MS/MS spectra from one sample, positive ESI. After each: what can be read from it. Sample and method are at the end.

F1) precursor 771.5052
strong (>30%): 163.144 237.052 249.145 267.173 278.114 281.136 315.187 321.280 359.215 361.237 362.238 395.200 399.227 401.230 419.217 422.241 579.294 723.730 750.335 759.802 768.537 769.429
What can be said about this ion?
Tentative composition C41H67N6O8+. This ion alone may not settle the call. (p = 0.63). tR 6.1 min.
Peak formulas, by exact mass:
- 321.280 C21H37O2+
- 163.144 C7H19N2O2+

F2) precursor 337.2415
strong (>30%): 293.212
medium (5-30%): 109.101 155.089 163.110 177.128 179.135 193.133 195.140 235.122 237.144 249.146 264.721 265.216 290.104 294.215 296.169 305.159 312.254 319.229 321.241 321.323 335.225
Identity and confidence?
Tentative composition C20H33O4+. This scan alone may not settle the call. (p = 0.84). tR 7.3 min.
Peak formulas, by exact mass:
- 319.229 C20H31O3+ loss of H2O
- 293.212 C18H29O3+ loss of C2H4O
- 265.216 C17H29O2+ loss of C3H4O2
- 249.146 C15H21O3+ loss of C5H12O
- 177.128 C12H17O+
- 163.110 C11H15O+
- 109.101 C8H13+

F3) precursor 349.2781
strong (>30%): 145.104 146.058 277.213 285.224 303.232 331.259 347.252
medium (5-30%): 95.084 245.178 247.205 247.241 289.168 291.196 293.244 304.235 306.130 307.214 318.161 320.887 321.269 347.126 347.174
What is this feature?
Tentative composition C22H37O3+. This scan alone may not settle the call. tR 8.3 min.

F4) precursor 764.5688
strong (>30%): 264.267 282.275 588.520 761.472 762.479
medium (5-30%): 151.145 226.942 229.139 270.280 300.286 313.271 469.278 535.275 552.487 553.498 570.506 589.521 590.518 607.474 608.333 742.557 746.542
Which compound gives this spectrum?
A weak lead: HexCer 38:5;O3, C44H77NO9, [M+H]+. (p = 0.56). tR 9.3 min.
Peak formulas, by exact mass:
- 607.474 C33H67O9+
- 590.518 C37H68NO4+
- 553.498 C38H65O2+
- 469.278 C25H41O8+
- 313.271 C19H37O3+
- 270.280 C17H36NO+
- 264.267 C18H34N+

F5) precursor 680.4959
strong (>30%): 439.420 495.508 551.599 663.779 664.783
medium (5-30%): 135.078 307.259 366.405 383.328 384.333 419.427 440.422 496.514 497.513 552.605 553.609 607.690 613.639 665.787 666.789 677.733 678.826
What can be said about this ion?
Reads as inorganic or metal-containing ion. This scan alone may not settle the call. (p = 0.77). tR 12.1 min.

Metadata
Organism or sample type: Cyanobacteria
Acquired on: maXis
Preparation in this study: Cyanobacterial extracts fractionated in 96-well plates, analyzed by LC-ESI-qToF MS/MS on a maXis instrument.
Method: LC-ESI-qToF MS/MS, maXis
Project: Cyanobacteria
MassIVE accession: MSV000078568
